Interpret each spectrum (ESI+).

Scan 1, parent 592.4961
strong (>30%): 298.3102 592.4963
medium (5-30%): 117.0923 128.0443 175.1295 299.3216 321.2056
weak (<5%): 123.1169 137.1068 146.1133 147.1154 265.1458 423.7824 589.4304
Fragments with one fitting formula: 137.1068 C8H13N2+, 123.1169 C9H15+. No confident formula. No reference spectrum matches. Eluted at 10.5 min.

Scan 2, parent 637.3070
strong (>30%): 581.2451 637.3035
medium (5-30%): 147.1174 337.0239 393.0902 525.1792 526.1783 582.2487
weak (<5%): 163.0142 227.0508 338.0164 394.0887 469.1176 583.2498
Tentative composition C33H51O8P2+. Eluted at 10.5 min.
Peak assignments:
- 147.1174 = C11H15+
- 163.0142 = C5H8O4P+
- 469.1176 = C21H27O8P2+
- 525.1792 = C25H35O8P2+
- 581.2451 = C29H43O8P2+
- 637.3035 = C33H51O8P2+ precursor
Ranked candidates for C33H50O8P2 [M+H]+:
- 0.28 CC(C)(C)c1ccc(OP2(=O)OCC3(CO2)COP(=O)(Oc2ccc(C(C)(C)C)cc2C(C)(C)C)OC3)c(C(C)(C)C)c1
- 0.72 something else

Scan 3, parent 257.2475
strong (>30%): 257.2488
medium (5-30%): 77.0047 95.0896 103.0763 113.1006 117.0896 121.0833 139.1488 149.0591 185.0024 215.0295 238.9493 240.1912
Ion C16H33O2+, likely [M+H]+ of C16H32O2; structure open. Eluted at 10.6 min.

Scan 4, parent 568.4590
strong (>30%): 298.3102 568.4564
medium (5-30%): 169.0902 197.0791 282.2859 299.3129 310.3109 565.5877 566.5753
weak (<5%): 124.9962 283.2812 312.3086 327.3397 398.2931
Ranked ion formulas (unconfirmed): C33H62NO6+ 0.16. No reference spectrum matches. Eluted at 10.6 min.

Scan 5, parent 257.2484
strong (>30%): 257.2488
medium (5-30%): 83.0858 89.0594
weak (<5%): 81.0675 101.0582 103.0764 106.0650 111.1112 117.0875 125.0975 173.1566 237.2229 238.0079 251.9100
Ion formula C16H33O2+; adduct and structure open. A better scan would help confirm this. Eluted at 10.6 min.

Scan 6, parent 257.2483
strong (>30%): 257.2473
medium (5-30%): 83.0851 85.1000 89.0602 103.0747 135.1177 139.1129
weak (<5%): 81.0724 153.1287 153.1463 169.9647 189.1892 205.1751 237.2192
Ion C16H33O2+, likely [M+H]+ of C16H32O2; structure open. Eluted at 10.7 min.

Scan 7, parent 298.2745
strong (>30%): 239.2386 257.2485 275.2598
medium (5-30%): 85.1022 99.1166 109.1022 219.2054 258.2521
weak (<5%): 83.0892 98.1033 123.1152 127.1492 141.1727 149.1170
Ion formula C18H36NO2+; adduct and structure open. A better scan would help confirm this. Eluted at 10.7 min.
Peak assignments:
- 99.1166 = C7H15+
- 257.2485 = C16H33O2+

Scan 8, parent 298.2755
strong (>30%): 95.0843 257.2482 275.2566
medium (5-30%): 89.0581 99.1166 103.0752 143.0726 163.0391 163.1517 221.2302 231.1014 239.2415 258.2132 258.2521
Ion formula C18H36NO2+; adduct and structure open. A better scan would help confirm this. Eluted at 10.7 min.
Peak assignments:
- 95.0843 = C7H11+
- 99.1166 = C7H15+
- 103.0752 = C5H11O2+
- 257.2482 = C16H33O2+

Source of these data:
Organism or sample type: Mus musculus
Mass spectrometer: maXis
Preparation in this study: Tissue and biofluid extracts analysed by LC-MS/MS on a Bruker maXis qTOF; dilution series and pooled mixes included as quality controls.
Material: fetal liver
Treatment: poly I:C, Streptococcus
Title: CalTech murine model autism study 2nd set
